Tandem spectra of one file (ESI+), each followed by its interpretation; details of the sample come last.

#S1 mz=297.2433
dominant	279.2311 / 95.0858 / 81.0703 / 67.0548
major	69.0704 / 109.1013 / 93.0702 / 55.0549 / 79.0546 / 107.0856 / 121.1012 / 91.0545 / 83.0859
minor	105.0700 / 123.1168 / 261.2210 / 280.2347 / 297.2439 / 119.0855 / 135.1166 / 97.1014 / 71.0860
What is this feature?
Low-mass fragments fit 135.1166 C10H15+, 123.1168 C9H15+, 121.1012 C9H13+, 109.1013 C8H13+, 107.0856 C8H11+, 97.1014 C7H13+, 95.0858 C7H11+, 93.0702 C7H9+, 91.0545 C7H7+, 83.0859 C6H11+, 81.0703 C6H9+, 79.0546 C6H7+, 71.0860 C5H11+, 69.0704 C5H9+, 67.0548 C5H7+, 55.0549 C4H7+. Commonly read as 91.0545 (benzyl or tropylium), though other structures fit. Retention 156 s.

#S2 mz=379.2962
dominant	361.2840 [C22H37N2O2+ (loss of H2O)]
major	72.0821 / 379.2945 [precursor] / 67.0556
minor	81.0712 / 362.2878 / 344.2576 [C22H34NO2+ (loss of H2O + NH3)] / 147.0802 [C10H11O+] / 69.0713 / 91.0546 [C7H7+] / 95.0858 [C7H11+] / 163.0749 [C10H11O2+] / 245.1894 [C17H25O+] / 273.1840 / 105.0700 [C8H9+] / 175.0752 [C11H11O2+] / 55.0556 / 93.0702 [C7H9+] / 129.0698 [C10H9+] / 143.0855 [C11H11+] / 109.1014 [C8H13+] / 79.0556
Identity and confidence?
C22H39N2O3+; most likely C22H38N2O3 as [M+H]+. No structure assigned. Confidence 0.73. Retention 156 s.

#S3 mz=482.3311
dominant	75.0268 [C3H7S+]
major	104.1072 [C5H14NO+] / 184.0732 [C9H12O4+•]
minor	428.2971 / 86.0968 [C5H12N+] / 70.0656 [C4H8N+] / 84.0812 [C5H10N+] / 446.3073 [C27H44NO2S+ (loss of 2 H2O)] / 81.0703 [C6H9+] / 92.0532 [C3H10NS+] / 105.0702 [C8H9+] / 126.0219 [C2H8NO3S+] / 95.0859 [C7H11+] / 337.2520 [C24H33O+] / 91.0546 [C7H7+] / 93.0702 [C7H9+] / 463.2617 / 119.0856 [C9H11+] / 107.0857 [C8H11+] / 67.0548 [C5H7+] / 429.3016 / 124.9998
Which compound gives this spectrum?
Tentatively CSCCNC1CCC2(C)C(C1)CC(O)C1C2CC(O)C2(C)C(C(C)CCC(=O)O)CCC12 or a related isomer (C27H47NO4S, [M+H]+). Class: Steroids and steroid derivatives. Confidence 0.69. Retention 159 s.
Candidates for C27H47NO4S [M+H]+, with the chance of each: CSCCNC(=O)CCC(C)C1CCC2C3C(O)CC4CC(O)CCC4(C)C3CC(O)C12C 0.30; CSCCNC(=O)CCC(C)C1CCC2C3C(O)C(O)C4CC(O)CCC4(C)C3CCC12C 0.26; CSCCNC1CCC2(C)C(C1)CC(O)C1C2CC(O)C2(C)C(C(C)CCC(=O)O)CCC12 0.05; not listed 0.39

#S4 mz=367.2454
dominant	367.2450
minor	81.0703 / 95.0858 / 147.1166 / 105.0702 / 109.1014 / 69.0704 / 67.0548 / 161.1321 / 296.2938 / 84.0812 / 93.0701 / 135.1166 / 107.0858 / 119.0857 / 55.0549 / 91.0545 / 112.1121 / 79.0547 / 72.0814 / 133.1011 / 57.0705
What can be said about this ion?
Low-mass fragments fit 161.1321 C12H17+, 147.1166 C11H15+, 135.1166 C10H15+, 133.1011 C10H13+, 119.0857 C9H11+, 112.1121 C7H14N+, 109.1014 C8H13+, 107.0858 C8H11+, 105.0702 C8H9+, 95.0858 C7H11+, 93.0701 C7H9+, 91.0545 C7H7+, 84.0812 C5H10N+, 81.0703 C6H9+, 79.0547 C6H7+, 72.0814 C4H10N+, 69.0704 C5H9+, 67.0548 C5H7+, 57.0705 C4H9+, 55.0549 C4H7+. Commonly read as 91.0545 (benzyl or tropylium), 84.0812 (lysine or pipecolate immonium), though other structures fit. Retention 166 s.

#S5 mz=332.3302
dominant	91.0546 [C7H7+] / 332.3307 [precursor]
major	58.0658 [C3H8N+]
minor	240.2681 [C16H34N+ (loss of C7H8)] / 57.0706 [C4H9+] / 71.0861 [C5H11+] / 95.0858 [C7H11+] / 81.0704 [C6H9+] / 314.0296 / 67.0548 [C5H7+] / 240.0992 / 92.0578 / 69.0704 [C5H9+] / 55.0550 [C4H7+] / 86.0967 [C5H12N+] / 85.1016 [C6H13+] / 60.0450 / 83.0859 [C6H11+] / 119.0854 [C9H11+] / 105.0702 [C8H9+] / 109.1012 [C8H13+] / 104.1073
What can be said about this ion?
[M]+ of C23H42N; probably Benzyl-dimethyl-tetradecylammonium, CCCCCCCCCCCCCC[N+](C)(C)Cc1ccccc1 or a near isomer. Class: Benzene and substituted derivatives. Confidence 0.82. Retention 183 s.
Candidates for C23H42N [M]+, with the chance of each: Benzyl-dimethyl-tetradecylammonium, CCCCCCCCCCCCCC[N+](C)(C)Cc1ccccc1 0.82; not listed 0.18

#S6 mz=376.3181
dominant	376.3178 [precursor]
minor	137.0456
trace	95.0859 [C7H11+] / 67.0547 [C5H7+] / 81.0703 [C6H9+] / 57.0704 [C4H9+] / 123.0441 / 69.0704 [C5H9+] / 105.0700 [C8H9+] / 79.0548 [C6H7+] / 93.0700 [C7H9+] / 55.0549 [C4H7+] / 60.0812 [C3H10N+] / 83.0494 [C5H7O+] / 91.0547 [C7H7+] / 95.0490 [C6H7O+] / 71.0859 [C5H11+] / 84.0815 [C5H10N+] / 109.1010 [C8H13+] / 109.0649 [C7H9O+] / 58.0658 [C3H8N+] / 119.0863 [C9H11+]
Identity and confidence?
Best ion formula, uncertain: C22H43NNaO2+. Another ion of the same compound would help confirm this. Confidence 0.80. Retention 197 s.

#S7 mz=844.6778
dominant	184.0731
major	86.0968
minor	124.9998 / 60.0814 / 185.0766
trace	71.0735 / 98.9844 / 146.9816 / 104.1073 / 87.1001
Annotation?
Low-mass fragments fit 86.0968 C5H12N+, 60.0814 C3H10N+. Retention 207 s.

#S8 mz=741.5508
dominant	86.0968 [C5H12N+] / 184.0731
major	682.4758 [C36H70NNaO7P+ (loss of C3H9N)] / 146.9816 [C2H5NaO4P+] / 741.5551
minor	558.4850 [C34H65NNaO3+] / 124.9998 / 683.4818 / 71.0734 / 67.0548 [C5H7+] / 81.0703 [C6H9+] / 684.4927 [C36H72NNaO7P+ (loss of C3H7N)] / 57.0706 [C4H9+] / 95.0859 [C7H11+] / 560.4984 / 93.0703 [C7H9+] / 91.0545 [C7H7+] / 69.0705 [C5H9+] / 559.4877 / 55.0549 [C4H7+] / 71.0861 [C5H11+] / 739.5511
What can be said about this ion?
Best ion formula, uncertain: C39H79N2NaO7P+. Another ion of the same compound would help confirm this. Confidence 0.85. Retention 217 s.

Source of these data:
MS platform: Q Exactive Plus
This injection: run type: pooled QC; method: C8 reverse phase, positive mode ddMS2, Q Exactive Plus
Project: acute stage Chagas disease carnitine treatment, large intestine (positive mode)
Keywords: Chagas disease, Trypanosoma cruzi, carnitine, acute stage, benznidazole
